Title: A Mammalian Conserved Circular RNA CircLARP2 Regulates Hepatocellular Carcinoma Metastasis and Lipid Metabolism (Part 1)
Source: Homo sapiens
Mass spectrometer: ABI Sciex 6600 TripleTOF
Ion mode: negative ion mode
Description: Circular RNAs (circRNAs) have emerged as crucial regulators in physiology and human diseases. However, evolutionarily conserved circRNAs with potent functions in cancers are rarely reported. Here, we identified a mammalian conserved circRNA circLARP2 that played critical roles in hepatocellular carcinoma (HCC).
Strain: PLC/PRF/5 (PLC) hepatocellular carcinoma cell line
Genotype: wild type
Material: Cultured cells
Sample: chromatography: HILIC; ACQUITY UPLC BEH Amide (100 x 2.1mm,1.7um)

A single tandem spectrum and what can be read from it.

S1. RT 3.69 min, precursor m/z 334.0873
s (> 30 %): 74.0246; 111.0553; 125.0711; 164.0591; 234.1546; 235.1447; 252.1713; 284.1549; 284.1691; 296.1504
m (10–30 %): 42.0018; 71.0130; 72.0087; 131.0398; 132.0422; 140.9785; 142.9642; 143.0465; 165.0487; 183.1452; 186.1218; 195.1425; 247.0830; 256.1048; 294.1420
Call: Small ions: 74.0246 C2H4NO2-, 72.0087 C2H2NO2-, 71.0130 C3H3O2-. Possible markers: 74.0246 (glycinate).
